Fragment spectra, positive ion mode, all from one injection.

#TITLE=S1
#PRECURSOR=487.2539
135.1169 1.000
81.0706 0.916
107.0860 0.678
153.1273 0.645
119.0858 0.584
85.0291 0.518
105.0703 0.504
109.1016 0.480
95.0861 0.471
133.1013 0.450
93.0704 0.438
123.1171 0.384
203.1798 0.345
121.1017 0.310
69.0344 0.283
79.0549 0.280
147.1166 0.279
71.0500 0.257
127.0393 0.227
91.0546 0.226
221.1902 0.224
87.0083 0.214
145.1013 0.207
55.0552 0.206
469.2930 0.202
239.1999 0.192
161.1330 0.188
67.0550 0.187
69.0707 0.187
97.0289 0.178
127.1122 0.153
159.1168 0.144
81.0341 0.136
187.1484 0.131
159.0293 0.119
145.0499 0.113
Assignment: By mass alone: 161.1330 C12H17+, 159.1168 C12H15+, 159.0293 C6H7O5+, 153.1273 C10H17O+, 145.1013 C11H13+, 145.0499 C6H9O4+, 135.1169 C10H15+, 133.1013 C10H13+, 127.1122 C8H15O+, 127.0393 C6H7O3+, 123.1171 C9H15+, 121.1017 C9H13+, 119.0858 C9H11+, 109.1016 C8H13+, 107.0860 C8H11+, 105.0703 C8H9+, 97.0289 C5H5O2+, 95.0861 C7H11+, 93.0704 C7H9+, 91.0546 C7H7+, 87.0083 C3H3O3+, 85.0291 C4H5O2+, 81.0341 C5H5O+, 79.0549 C6H7+. No confident formula. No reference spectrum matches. Energy setting: 27.5.

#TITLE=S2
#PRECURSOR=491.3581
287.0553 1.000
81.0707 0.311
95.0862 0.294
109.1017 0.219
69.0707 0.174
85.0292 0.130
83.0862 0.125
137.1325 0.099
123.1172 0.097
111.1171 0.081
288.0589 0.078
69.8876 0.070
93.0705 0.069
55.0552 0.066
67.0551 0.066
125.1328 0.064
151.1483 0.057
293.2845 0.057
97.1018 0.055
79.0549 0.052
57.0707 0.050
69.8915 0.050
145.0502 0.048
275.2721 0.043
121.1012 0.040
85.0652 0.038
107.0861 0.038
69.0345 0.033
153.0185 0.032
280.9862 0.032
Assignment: By mass alone: 151.1483 C11H19+, 137.1325 C10H17+, 125.1328 C9H17+, 123.1172 C9H15+, 111.1171 C8H15+, 109.1017 C8H13+, 97.1018 C7H13+, 95.0862 C7H11+, 93.0705 C7H9+, 85.0292 C4H5O2+, 83.0862 C6H11+, 79.0549 C6H7+. No confident formula. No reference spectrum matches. Energy setting: 27.5.

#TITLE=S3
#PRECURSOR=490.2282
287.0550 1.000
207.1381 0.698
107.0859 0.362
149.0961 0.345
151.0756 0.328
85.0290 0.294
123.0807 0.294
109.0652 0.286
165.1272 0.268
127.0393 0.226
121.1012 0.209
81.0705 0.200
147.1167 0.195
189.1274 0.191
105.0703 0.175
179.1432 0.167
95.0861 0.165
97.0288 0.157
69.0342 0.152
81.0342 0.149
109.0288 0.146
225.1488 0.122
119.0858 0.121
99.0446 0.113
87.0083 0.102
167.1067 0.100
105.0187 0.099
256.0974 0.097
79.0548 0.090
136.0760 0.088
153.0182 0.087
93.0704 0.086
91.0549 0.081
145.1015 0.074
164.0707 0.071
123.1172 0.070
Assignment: Ion C22H36NO11+, likely [M+NH4]+ of C22H32O11; structure open. Energy setting: 27.5.
Peak formulas, by exact mass: m/z 69.0342 C4H5O+ | m/z 79.0548 C6H7+ | m/z 81.0342 C5H5O+ | m/z 81.0705 C6H9+ | m/z 85.0290 C4H5O2+ | m/z 87.0083 C3H3O3+ | m/z 91.0549 C7H7+ | m/z 93.0704 C7H9+ | m/z 95.0861 C7H11+ | m/z 97.0288 C5H5O2+ | m/z 99.0446 C5H7O2+ | m/z 105.0187 C3H5O4+ | m/z 105.0703 C8H9+ | m/z 107.0859 C8H11+ | m/z 109.0288 C6H5O2+ | m/z 109.0652 C7H9O+ | m/z 119.0858 C9H11+ | m/z 121.1012 C9H13+ | m/z 123.0807 C8H11O+ | m/z 123.1172 C9H15+ | m/z 127.0393 C6H7O3+ | m/z 145.1015 C11H13+ | m/z 147.1167 C11H15+ | m/z 149.0961 C10H13O+ | m/z 151.0756 C9H11O2+ | m/z 153.0182 C7H5O4+ | m/z 164.0707 C9H10NO2+ | m/z 165.1272 C11H17O+ | m/z 167.1067 C10H15O2+ | m/z 179.1432 C12H19O+ | m/z 189.1274 C13H17O+ | m/z 207.1381 C13H19O2+ | m/z 225.1488 C13H21O3+ | m/z 256.0974 C15H14NO3+

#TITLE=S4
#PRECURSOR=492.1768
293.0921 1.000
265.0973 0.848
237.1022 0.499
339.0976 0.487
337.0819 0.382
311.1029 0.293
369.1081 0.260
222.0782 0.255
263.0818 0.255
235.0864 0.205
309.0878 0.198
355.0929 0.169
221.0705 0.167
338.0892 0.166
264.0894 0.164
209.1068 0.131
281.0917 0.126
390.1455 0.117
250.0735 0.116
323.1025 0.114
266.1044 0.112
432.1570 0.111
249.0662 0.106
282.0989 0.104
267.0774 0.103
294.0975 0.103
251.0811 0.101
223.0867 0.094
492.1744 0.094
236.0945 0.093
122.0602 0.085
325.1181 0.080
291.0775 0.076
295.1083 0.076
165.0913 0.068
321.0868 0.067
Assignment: Ion formula probably C26H26N3O7+. Energy setting: 27.5.
Peak formulas, by exact mass: m/z 122.0602 C7H8NO+ | m/z 165.0913 C10H13O2+ | m/z 223.0867 C14H11N2O+ | m/z 235.0864 C15H11N2O+ | m/z 237.1022 C15H13N2O+ | m/z 249.0662 C15H9N2O2+ | m/z 250.0735 C15H10N2O2+• | m/z 263.0818 C16H11N2O2+ | m/z 264.0894 C16H12N2O2+• | m/z 265.0973 C16H13N2O2+ | m/z 267.0774 C15H11N2O3+ | m/z 282.0989 C13H16NO6+ | m/z 291.0775 C17H11N2O3+ | m/z 293.0921 C17H13N2O3+ | m/z 295.1083 C17H15N2O3+ | m/z 309.0878 C17H13N2O4+ | m/z 311.1029 C17H15N2O4+ | m/z 321.0868 C18H13N2O4+ | m/z 323.1025 C18H15N2O4+ | m/z 325.1181 C18H17N2O4+ | m/z 337.0819 C18H13N2O5+ | m/z 339.0976 C18H15N2O5+ | m/z 355.0929 C18H15N2O6+ | m/z 369.1081 C19H17N2O6+ | m/z 390.1455 C22H20N3O4+ | m/z 432.1570 C24H22N3O5+ (C2H4O2 lost) | m/z 492.1744 C26H26N3O7+ precursor

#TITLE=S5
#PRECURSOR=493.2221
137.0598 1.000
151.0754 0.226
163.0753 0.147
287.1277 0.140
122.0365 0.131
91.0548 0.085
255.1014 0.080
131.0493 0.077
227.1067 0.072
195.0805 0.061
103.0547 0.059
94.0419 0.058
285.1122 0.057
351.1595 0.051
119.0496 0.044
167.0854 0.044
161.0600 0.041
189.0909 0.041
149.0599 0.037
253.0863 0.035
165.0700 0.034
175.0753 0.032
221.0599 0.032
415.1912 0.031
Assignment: Ion formula probably C29H33O7+. Energy setting: 27.5.
Peak formulas, by exact mass: m/z 91.0548 C7H7+ | m/z 103.0547 C8H7+ | m/z 119.0496 C8H7O+ | m/z 122.0365 C7H6O2+• | m/z 131.0493 C9H7O+ | m/z 137.0598 C8H9O2+ | m/z 151.0754 C9H11O2+ | m/z 161.0600 C10H9O2+ | m/z 163.0753 C10H11O2+ | m/z 167.0854 C13H11+ | m/z 189.0909 C12H13O2+ | m/z 195.0805 C14H11O+ | m/z 227.1067 C15H15O2+ | m/z 255.1014 C16H15O3+ | m/z 285.1122 C17H17O4+ | m/z 287.1277 C17H19O4+ | m/z 351.1595 C22H23O4+

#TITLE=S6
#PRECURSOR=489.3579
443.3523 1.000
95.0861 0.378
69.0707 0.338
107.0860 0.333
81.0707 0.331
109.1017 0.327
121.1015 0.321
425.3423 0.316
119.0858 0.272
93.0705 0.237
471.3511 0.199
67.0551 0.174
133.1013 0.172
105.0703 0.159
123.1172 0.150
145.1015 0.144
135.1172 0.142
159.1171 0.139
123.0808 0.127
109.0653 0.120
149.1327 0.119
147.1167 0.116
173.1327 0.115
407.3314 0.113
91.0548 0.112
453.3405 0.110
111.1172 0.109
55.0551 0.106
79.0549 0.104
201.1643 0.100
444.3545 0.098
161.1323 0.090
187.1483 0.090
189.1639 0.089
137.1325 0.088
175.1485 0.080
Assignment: Ion C30H49O5+, likely [M+H]+ of C30H48O5; structure open. Energy setting: 27.5.
Chance of each structure for C30H48O5 [M+H]+: Asiatic Acid, CC1CCC2(C(=O)O)CCC3(C)C(=CCC4C5(C)CC(O)C(O)C(C)(CO)C5CCC43C)C2C1C: 0.15 | bayogenin, CC1(C)CCC2(C(=O)O)CCC3(C)C(=CCC4C5(C)CC(O)C(O)C(C)(CO)C5CCC43C)C2C1: 0.09 | euscaphic acid, CC1CCC2(C(=O)O)CCC3(C)C(=CCC4C5(C)CC(O)C(O)C(C)(C)C5CCC43C)C2C1(C)O: 0.04 | none of these: 0.72
Peak formulas, by exact mass: m/z 55.0551 C4H7+ | m/z 67.0551 C5H7+ | m/z 69.0707 C5H9+ | m/z 79.0549 C6H7+ | m/z 81.0707 C6H9+ | m/z 91.0548 C7H7+ | m/z 93.0705 C7H9+ | m/z 95.0861 C7H11+ | m/z 105.0703 C8H9+ | m/z 107.0860 C8H11+ | m/z 109.0653 C7H9O+ | m/z 109.1017 C8H13+ | m/z 111.1172 C8H15+ | m/z 119.0858 C9H11+ | m/z 121.1015 C9H13+ | m/z 123.0808 C8H11O+ | m/z 123.1172 C9H15+ | m/z 133.1013 C10H13+ | m/z 135.1172 C10H15+ | m/z 137.1325 C10H17+ | m/z 145.1015 C11H13+ | m/z 147.1167 C11H15+ | m/z 149.1327 C11H17+ | m/z 159.1171 C12H15+ | m/z 161.1323 C12H17+ | m/z 173.1327 C13H17+ | m/z 175.1485 C13H19+ | m/z 187.1483 C14H19+ | m/z 189.1639 C14H21+ | m/z 201.1643 C15H21+ | m/z 407.3314 C29H43O+ (CH6O4 lost) | m/z 425.3423 C29H45O2+ (CH2O2 + H2O lost) | m/z 443.3523 C29H47O3+ (CH2O2 lost)

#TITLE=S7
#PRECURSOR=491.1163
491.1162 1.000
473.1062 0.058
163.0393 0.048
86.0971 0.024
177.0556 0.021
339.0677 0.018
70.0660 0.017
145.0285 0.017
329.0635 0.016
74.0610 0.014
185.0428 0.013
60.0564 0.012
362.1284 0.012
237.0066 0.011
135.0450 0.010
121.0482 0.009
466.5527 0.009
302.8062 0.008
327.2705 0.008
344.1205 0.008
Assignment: Precursor loses H2O to 473.1062, C6H10O5 to 329.0635. By mass alone: 86.0971 C5H12N+. No confident formula. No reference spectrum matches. Energy setting: 27.5.

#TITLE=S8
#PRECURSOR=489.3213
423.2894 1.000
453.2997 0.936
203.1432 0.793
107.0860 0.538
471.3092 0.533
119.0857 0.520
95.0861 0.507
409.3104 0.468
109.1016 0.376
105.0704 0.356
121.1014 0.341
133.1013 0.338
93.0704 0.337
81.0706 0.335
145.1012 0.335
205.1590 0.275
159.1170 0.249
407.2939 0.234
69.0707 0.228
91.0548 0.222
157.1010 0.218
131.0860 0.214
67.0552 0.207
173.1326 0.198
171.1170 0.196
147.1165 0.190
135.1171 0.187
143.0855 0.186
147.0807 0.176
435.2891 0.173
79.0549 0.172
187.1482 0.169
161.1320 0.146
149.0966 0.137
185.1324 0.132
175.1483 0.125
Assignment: Ion formula probably C29H45O6+. This spectrum alone may not be enough to confirm it. Energy setting: 27.5.
Peak formulas, by exact mass: m/z 67.0552 C5H7+ | m/z 69.0707 C5H9+ | m/z 79.0549 C6H7+ | m/z 81.0706 C6H9+ | m/z 91.0548 C7H7+ | m/z 93.0704 C7H9+ | m/z 95.0861 C7H11+ | m/z 105.0704 C8H9+ | m/z 107.0860 C8H11+ | m/z 109.1016 C8H13+ | m/z 119.0857 C9H11+ | m/z 121.1014 C9H13+ | m/z 131.0860 C10H11+ | m/z 133.1013 C10H13+ | m/z 135.1171 C10H15+ | m/z 143.0855 C11H11+ | m/z 145.1012 C11H13+ | m/z 147.0807 C10H11O+ | m/z 147.1165 C11H15+ | m/z 149.0966 C10H13O+ | m/z 157.1010 C12H13+ | m/z 159.1170 C12H15+ | m/z 161.1320 C12H17+ | m/z 171.1170 C13H15+ | m/z 173.1326 C13H17+ | m/z 175.1483 C13H19+ | m/z 185.1324 C14H17+ | m/z 187.1482 C14H19+ | m/z 203.1432 C14H19O+ | m/z 205.1590 C14H21O+ | m/z 409.3104 C28H41O2+ (CH4O4 lost) | m/z 423.2894 C28H39O3+ (CH6O3 lost) | m/z 435.2891 C29H39O3+ (3 H2O lost) | m/z 453.2997 C29H41O4+ (2 H2O lost)

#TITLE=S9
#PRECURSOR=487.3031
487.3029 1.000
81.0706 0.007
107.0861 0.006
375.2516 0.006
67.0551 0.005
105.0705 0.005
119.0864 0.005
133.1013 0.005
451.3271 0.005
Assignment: Ion formula probably C27H44NaO6+. Energy setting: 27.5.
Peak formulas, by exact mass: m/z 67.0551 C5H7+ | m/z 81.0706 C6H9+ | m/z 105.0705 C8H9+ | m/z 107.0861 C8H11+ | m/z 119.0864 C9H11+ | m/z 133.1013 C10H13+ | m/z 375.2516 C21H36NaO4+ | m/z 487.3029 C27H44NaO6+ precursor

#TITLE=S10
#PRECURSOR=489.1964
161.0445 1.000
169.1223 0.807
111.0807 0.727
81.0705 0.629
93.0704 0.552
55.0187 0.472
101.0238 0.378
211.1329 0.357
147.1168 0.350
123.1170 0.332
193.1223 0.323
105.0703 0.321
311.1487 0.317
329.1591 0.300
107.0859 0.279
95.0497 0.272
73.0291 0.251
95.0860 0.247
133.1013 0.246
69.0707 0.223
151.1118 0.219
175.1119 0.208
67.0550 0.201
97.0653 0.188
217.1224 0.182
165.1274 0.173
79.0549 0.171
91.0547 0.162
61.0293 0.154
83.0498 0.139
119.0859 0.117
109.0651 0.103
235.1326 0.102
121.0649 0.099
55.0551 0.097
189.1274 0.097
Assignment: Ion formula probably C22H33O12+. Energy setting: 27.5.
Peak formulas, by exact mass: m/z 55.0187 C3H3O+ | m/z 55.0551 C4H7+ | m/z 61.0293 C2H5O2+ | m/z 67.0550 C5H7+ | m/z 69.0707 C5H9+ | m/z 73.0291 C3H5O2+ | m/z 79.0549 C6H7+ | m/z 81.0705 C6H9+ | m/z 83.0498 C5H7O+ | m/z 91.0547 C7H7+ | m/z 93.0704 C7H9+ | m/z 95.0497 C6H7O+ | m/z 95.0860 C7H11+ | m/z 97.0653 C6H9O+ | m/z 101.0238 C4H5O3+ | m/z 105.0703 C8H9+ | m/z 107.0859 C8H11+ | m/z 109.0651 C7H9O+ | m/z 111.0807 C7H11O+ | m/z 119.0859 C9H11+ | m/z 121.0649 C8H9O+ | m/z 123.1170 C9H15+ | m/z 133.1013 C10H13+ | m/z 147.1168 C11H15+ | m/z 151.1118 C10H15O+ | m/z 161.0445 C6H9O5+ | m/z 165.1274 C11H17O+ | m/z 169.1223 C10H17O2+ | m/z 175.1119 C12H15O+ | m/z 189.1274 C13H17O+ | m/z 193.1223 C12H17O2+ | m/z 211.1329 C12H19O3+ | m/z 217.1224 C14H17O2+ | m/z 235.1326 C14H19O3+ | m/z 311.1487 C16H23O6+

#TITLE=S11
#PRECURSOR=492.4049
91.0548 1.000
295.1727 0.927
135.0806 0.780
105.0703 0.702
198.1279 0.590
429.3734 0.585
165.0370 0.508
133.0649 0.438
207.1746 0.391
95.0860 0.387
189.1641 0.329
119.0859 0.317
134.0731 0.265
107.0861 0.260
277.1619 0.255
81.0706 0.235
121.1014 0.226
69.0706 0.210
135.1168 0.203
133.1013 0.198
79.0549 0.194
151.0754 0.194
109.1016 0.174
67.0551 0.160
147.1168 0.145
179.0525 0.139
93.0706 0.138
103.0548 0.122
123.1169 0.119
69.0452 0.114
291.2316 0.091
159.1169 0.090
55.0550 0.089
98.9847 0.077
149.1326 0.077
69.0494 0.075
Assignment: Ion formula probably C30H54NO4+. Energy setting: 27.5.
Chance of each structure for C30H50O4 [M+NH4]+: Sapelin a, CC(C)(O)C1OCC(C2CCC3(C)C4=CCC5C(C)(C)C(O)CCC5(C)C4CCC23C)CC1O: 0.14 | none of these: 0.86
Peak formulas, by exact mass: m/z 55.0550 C4H7+ | m/z 67.0551 C5H7+ | m/z 69.0706 C5H9+ | m/z 79.0549 C6H7+ | m/z 81.0706 C6H9+ | m/z 91.0548 C7H7+ | m/z 93.0706 C7H9+ | m/z 95.0860 C7H11+ | m/z 103.0548 C8H7+ | m/z 105.0703 C8H9+ | m/z 107.0861 C8H11+ | m/z 109.1016 C8H13+ | m/z 119.0859 C9H11+ | m/z 121.1014 C9H13+ | m/z 123.1169 C9H15+ | m/z 133.0649 C9H9O+ | m/z 133.1013 C10H13+ | m/z 134.0731 C9H10O+• | m/z 135.0806 C9H11O+ | m/z 135.1168 C10H15+ | m/z 147.1168 C11H15+ | m/z 149.1326 C11H17+ | m/z 151.0754 C9H11O2+ | m/z 159.1169 C12H15+ | m/z 189.1641 C14H21+ | m/z 198.1279 C14H16N+ | m/z 207.1746 C14H23O+ | m/z 429.3734 C29H49O2+ (CH5NO2 lost)

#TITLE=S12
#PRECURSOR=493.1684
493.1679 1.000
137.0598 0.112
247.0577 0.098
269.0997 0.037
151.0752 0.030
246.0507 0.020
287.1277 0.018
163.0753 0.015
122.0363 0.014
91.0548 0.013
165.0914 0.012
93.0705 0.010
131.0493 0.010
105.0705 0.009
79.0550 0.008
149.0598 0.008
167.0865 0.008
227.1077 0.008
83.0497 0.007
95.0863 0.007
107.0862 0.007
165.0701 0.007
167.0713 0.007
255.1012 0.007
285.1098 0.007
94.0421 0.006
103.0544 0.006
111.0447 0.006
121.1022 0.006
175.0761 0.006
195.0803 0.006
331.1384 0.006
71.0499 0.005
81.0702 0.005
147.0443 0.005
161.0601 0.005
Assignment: By mass alone: 111.0447 C6H7O2+, 107.0862 C8H11+, 105.0705 C8H9+, 103.0544 C8H7+, 95.0863 C7H11+, 93.0705 C7H9+, 91.0548 C7H7+, 83.0497 C5H7O+. No confident formula. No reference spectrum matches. Energy setting: 27.5.

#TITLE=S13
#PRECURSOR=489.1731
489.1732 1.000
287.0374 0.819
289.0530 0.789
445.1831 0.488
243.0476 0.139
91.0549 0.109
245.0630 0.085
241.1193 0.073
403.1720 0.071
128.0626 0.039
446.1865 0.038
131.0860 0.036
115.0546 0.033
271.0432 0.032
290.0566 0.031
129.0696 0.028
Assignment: Ion C23H30NaO10+, likely [M+Na]+ of C23H30O10; structure open. Energy setting: 27.5.
Peak formulas, by exact mass: m/z 91.0549 C7H7+ | m/z 115.0546 C9H7+ | m/z 131.0860 C10H11+ | m/z 243.0476 C8H12NaO7+ | m/z 245.0630 C8H14NaO7+ | m/z 287.0374 C9H12NaO9+ | m/z 289.0530 C9H14NaO9+ | m/z 445.1831 C22H30NaO8+ (CO2 lost) | m/z 489.1732 C23H30NaO10+ precursor

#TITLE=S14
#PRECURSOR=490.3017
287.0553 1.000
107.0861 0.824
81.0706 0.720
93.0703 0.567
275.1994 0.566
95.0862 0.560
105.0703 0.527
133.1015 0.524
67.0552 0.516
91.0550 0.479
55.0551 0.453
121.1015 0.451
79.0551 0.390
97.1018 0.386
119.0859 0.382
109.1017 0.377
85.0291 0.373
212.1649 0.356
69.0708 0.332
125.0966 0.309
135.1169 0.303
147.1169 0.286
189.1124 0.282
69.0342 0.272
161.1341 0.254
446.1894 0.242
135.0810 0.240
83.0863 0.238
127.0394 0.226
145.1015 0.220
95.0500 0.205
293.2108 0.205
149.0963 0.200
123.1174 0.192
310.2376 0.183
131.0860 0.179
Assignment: Ion formula probably C24H44NO9+. Energy setting: 27.5.
Peak formulas, by exact mass: m/z 55.0551 C4H7+ | m/z 67.0552 C5H7+ | m/z 69.0342 C4H5O+ | m/z 69.0708 C5H9+ | m/z 79.0551 C6H7+ | m/z 81.0706 C6H9+ | m/z 83.0863 C6H11+ | m/z 85.0291 C4H5O2+ | m/z 91.0550 C7H7+ | m/z 93.0703 C7H9+ | m/z 95.0500 C6H7O+ | m/z 95.0862 C7H11+ | m/z 97.1018 C7H13+ | m/z 105.0703 C8H9+ | m/z 107.0861 C8H11+ | m/z 109.1017 C8H13+ | m/z 119.0859 C9H11+ | m/z 121.1015 C9H13+ | m/z 123.1174 C9H15+ | m/z 125.0966 C8H13O+ | m/z 127.0394 C6H7O3+ | m/z 131.0860 C10H11+ | m/z 133.1015 C10H13+ | m/z 135.0810 C9H11O+ | m/z 135.1169 C10H15+ | m/z 145.1015 C11H13+ | m/z 147.1169 C11H15+ | m/z 149.0963 C10H13O+ | m/z 189.1124 C9H17O4+ | m/z 212.1649 C12H22NO2+ | m/z 310.2376 C18H32NO3+

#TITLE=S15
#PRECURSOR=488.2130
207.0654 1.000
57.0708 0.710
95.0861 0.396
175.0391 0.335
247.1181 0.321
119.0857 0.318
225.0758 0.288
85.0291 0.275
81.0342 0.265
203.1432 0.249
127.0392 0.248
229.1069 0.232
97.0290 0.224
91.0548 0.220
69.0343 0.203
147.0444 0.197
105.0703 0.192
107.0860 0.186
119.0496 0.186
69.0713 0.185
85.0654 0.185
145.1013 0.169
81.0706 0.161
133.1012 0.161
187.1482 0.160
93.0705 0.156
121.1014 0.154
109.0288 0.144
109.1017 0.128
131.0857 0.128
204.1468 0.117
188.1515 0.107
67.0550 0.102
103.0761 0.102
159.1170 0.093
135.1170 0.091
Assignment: Ion formula probably C22H34NO11+. Energy setting: 27.5.
Peak formulas, by exact mass: m/z 57.0708 C4H9+ | m/z 67.0550 C5H7+ | m/z 69.0343 C4H5O+ | m/z 81.0342 C5H5O+ | m/z 81.0706 C6H9+ | m/z 85.0291 C4H5O2+ | m/z 85.0654 C5H9O+ | m/z 91.0548 C7H7+ | m/z 93.0705 C7H9+ | m/z 95.0861 C7H11+ | m/z 97.0290 C5H5O2+ | m/z 103.0761 C5H11O2+ | m/z 105.0703 C8H9+ | m/z 107.0860 C8H11+ | m/z 109.0288 C6H5O2+ | m/z 109.1017 C8H13+ | m/z 119.0496 C8H7O+ | m/z 119.0857 C9H11+ | m/z 121.1014 C9H13+ | m/z 127.0392 C6H7O3+ | m/z 131.0857 C10H11+ | m/z 133.1012 C10H13+ | m/z 135.1170 C10H15+ | m/z 145.1013 C11H13+ | m/z 147.0444 C9H7O2+ | m/z 159.1170 C12H15+ | m/z 175.0391 C10H7O3+ | m/z 187.1482 C14H19+ | m/z 203.1432 C14H19O+ | m/z 207.0654 C11H11O4+ | m/z 225.0758 C11H13O5+ | m/z 229.1069 C11H17O5+ | m/z 247.1181 C11H19O6+

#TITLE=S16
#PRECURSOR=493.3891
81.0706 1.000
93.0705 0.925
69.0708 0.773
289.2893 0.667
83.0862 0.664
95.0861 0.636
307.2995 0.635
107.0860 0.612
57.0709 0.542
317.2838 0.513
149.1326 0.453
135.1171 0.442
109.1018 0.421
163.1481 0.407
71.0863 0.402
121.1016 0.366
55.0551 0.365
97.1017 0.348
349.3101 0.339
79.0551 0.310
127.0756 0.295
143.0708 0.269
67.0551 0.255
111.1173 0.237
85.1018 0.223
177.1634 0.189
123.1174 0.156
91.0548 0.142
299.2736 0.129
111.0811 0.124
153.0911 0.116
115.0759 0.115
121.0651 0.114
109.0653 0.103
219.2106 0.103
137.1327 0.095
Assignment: Ion formula probably C30H53O5+. Energy setting: 27.5.
Peak formulas, by exact mass: m/z 55.0551 C4H7+ | m/z 57.0709 C4H9+ | m/z 67.0551 C5H7+ | m/z 69.0708 C5H9+ | m/z 71.0863 C5H11+ | m/z 79.0551 C6H7+ | m/z 81.0706 C6H9+ | m/z 83.0862 C6H11+ | m/z 85.1018 C6H13+ | m/z 91.0548 C7H7+ | m/z 93.0705 C7H9+ | m/z 95.0861 C7H11+ | m/z 97.1017 C7H13+ | m/z 107.0860 C8H11+ | m/z 109.0653 C7H9O+ | m/z 109.1018 C8H13+ | m/z 111.0811 C7H11O+ | m/z 111.1173 C8H15+ | m/z 115.0759 C6H11O2+ | m/z 121.0651 C8H9O+ | m/z 121.1016 C9H13+ | m/z 123.1174 C9H15+ | m/z 127.0756 C7H11O2+ | m/z 135.1171 C10H15+ | m/z 137.1327 C10H17+ | m/z 143.0708 C7H11O3+ | m/z 149.1326 C11H17+ | m/z 153.0911 C9H13O2+ | m/z 163.1481 C12H19+ | m/z 177.1634 C13H21+ | m/z 219.2106 C16H27+ | m/z 289.2893 C21H37+ | m/z 299.2736 C22H35+ | m/z 307.2995 C21H39O+ | m/z 317.2838 C22H37O+ | m/z 349.3101 C23H41O2+

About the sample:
Species named by the depositors: Platycodon grandiflorus
Instrument: Q Exactive
Project: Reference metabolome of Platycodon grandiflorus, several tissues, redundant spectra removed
